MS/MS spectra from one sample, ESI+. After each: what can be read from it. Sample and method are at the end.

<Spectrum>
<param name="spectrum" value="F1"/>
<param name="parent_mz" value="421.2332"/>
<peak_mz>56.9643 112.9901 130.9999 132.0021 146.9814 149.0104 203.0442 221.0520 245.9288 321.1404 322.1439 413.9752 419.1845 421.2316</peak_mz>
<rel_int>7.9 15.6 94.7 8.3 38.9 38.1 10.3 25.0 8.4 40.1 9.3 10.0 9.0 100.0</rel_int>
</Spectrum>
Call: Ion formula probably C18H39NaO7P+. This scan alone may not settle the call. RT = 6.8 min

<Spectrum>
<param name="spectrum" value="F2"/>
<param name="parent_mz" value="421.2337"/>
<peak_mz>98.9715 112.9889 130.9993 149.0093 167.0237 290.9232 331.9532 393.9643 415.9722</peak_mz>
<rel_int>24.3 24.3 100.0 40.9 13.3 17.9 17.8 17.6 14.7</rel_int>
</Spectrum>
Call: Composition C18H39NaO7P+; not identified further. This scan alone may not settle the call. Much of the strong signal is not assigned to this ion. RT = 6.8 min

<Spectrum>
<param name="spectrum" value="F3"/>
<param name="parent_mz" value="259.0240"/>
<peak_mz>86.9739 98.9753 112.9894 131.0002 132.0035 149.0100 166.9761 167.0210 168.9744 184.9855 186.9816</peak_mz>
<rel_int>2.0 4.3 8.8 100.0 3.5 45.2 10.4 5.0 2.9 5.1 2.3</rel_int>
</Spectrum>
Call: Likely metal adduct ion. RT = 6.9 min

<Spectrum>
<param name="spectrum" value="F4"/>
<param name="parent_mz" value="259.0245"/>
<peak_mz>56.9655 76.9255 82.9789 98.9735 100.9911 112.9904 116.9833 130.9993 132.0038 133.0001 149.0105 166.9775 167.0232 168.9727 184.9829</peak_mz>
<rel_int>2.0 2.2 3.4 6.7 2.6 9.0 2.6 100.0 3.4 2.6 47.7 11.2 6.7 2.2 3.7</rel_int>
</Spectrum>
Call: Likely metal adduct ion. RT = 7.5 min

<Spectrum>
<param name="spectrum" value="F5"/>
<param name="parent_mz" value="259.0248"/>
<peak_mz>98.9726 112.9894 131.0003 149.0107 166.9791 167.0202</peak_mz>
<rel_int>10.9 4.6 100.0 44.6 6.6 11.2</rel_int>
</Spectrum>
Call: Likely metal adduct ion. RT = 8.0 min

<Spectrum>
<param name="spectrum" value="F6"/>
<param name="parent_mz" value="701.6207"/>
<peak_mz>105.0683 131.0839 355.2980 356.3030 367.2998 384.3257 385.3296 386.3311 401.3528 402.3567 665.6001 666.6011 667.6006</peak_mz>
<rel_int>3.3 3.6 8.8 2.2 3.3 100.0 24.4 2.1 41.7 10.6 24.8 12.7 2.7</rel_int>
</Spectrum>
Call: Ion formula probably C44H81N2O4+. RT = 9.1 min.
Annotated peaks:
355.2980: C25H39O+
384.3257: C26H42NO+
401.3528: C26H45N2O+
665.6001: C44H77N2O2+
Possible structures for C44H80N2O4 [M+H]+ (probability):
0.28 CCCCCCC(O)CCCCCCCCCCC(=O)NCc1cccc(CNC(=O)CCCCCCCCCCC(O)CCCCCC)c1
0.17 CCCCCCC(O)CCCCCCCCCCC(=O)NCc1ccc(CNC(=O)CCCCCCCCCCC(O)CCCCCC)cc1
0.03 CCCCCCCC(O)CCCCCCCCCC(=O)NCc1cccc(CNC(=O)CCCCCCCCCC(O)CCCCCCC)c1
0.52 none of these

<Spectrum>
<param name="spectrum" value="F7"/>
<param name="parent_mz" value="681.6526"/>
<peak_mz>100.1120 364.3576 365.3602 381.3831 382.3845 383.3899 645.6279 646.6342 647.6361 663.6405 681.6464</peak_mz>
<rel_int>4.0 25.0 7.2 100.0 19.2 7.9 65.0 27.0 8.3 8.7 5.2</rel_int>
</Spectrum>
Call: Tentatively CCCCCCC(O)CCCCCCCCCCC(=O)NCCCCCCNC(=O)CCCCCCCCCCC(O)CCCCCC or a related isomer (C42H84N2O4, [M+H]+). RT = 9.1 min.
Annotated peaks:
100.1120: C6H14N+
364.3576: C24H46NO+
381.3831: C24H49N2O+
645.6279: C42H81N2O2+
663.6405: C42H83N2O3+
681.6464: C42H85N2O4+ (precursor)
Possible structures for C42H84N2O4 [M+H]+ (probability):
0.51 CCCCCCC(O)CCCCCCCCCCC(=O)NCCCCCCNC(=O)CCCCCCCCCCC(O)CCCCCC
0.04 CCCCCCCCC(O)CCCCCCCCC(=O)NCCCCCCNC(=O)CCCCCCCCC(O)CCCCCCCC
0.45 none of these

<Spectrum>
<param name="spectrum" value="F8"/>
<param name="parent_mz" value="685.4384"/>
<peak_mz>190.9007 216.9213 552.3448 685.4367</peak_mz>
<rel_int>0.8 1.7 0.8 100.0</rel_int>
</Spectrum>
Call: Ion formula probably C42H63NaO4P+. This ion alone may not settle the call. RT = 11.4 min

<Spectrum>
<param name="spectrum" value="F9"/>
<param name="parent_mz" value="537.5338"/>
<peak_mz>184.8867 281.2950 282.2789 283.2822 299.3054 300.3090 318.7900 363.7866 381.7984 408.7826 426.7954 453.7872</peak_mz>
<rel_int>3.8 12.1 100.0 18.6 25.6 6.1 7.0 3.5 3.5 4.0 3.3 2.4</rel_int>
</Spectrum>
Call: Tentatively N-[2-(hexadecanoylamino)ethyl]hexadecanamide, CCCCCCCCCCCCCCCC(=O)NCCNC(=O)CCCCCCCCCCCCCCC or a related isomer (C34H68N2O2, [M+H]+). RT = 11.4 min.
Annotated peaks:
281.2950: C18H37N2+
282.2789: C18H36NO+
299.3054: C18H39N2O+
Possible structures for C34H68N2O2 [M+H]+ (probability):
0.65 N-[2-(hexadecanoylamino)ethyl]hexadecanamide, CCCCCCCCCCCCCCCC(=O)NCCNC(=O)CCCCCCCCCCCCCCC
0.35 none of these

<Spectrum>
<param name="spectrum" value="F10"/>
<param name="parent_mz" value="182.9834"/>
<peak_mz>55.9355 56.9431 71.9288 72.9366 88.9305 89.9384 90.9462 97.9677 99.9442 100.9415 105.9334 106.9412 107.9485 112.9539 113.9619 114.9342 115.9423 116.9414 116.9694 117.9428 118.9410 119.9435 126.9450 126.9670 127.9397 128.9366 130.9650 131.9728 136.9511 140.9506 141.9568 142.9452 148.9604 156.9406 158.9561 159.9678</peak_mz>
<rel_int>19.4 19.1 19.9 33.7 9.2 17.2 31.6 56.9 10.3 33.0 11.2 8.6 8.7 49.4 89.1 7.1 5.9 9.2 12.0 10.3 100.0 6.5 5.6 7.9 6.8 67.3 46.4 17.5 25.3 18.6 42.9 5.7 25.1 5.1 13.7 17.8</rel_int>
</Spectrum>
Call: Likely inorganic or metal-containing ion. RT = 12.3 min

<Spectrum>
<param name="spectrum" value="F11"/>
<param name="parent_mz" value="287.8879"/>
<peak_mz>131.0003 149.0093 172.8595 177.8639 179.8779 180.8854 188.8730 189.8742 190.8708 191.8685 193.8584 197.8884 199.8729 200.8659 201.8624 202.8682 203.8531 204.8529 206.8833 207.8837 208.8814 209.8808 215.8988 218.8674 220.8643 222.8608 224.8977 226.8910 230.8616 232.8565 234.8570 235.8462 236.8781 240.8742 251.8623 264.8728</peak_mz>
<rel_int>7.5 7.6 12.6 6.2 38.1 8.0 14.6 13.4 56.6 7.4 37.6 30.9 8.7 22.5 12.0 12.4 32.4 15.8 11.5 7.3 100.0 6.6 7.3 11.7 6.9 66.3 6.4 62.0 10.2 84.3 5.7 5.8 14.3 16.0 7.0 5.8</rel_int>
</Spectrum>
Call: Likely inorganic or metal-containing ion. RT = 12.3 min

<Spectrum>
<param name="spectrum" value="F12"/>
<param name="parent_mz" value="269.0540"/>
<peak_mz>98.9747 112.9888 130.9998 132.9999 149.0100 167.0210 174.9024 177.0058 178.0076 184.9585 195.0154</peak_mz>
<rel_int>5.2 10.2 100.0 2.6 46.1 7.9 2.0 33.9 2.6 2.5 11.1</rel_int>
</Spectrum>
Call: Likely metal adduct ion. RT = 12.4 min

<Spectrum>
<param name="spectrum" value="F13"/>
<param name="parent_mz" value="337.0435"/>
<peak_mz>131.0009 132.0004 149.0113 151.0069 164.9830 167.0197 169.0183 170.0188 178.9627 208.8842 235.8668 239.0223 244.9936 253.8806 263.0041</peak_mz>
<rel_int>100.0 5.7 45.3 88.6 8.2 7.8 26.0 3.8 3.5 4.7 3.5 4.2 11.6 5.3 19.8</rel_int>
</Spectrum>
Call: Likely metal adduct ion. RT = 12.5 min

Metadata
Organism: Mus musculus
Instrument: maXis
Study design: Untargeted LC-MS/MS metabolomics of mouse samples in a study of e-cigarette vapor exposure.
Preparation in this study: Standard methanol extraction; Bruker maXis Impact, C18 reversed-phase UHPLC, positive-mode LC-MS/MS, 12 min gradient, 5 uL injection.
Extract: methanol
Method: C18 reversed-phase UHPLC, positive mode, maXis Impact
Data set: SEED - - E-cig
Keywords: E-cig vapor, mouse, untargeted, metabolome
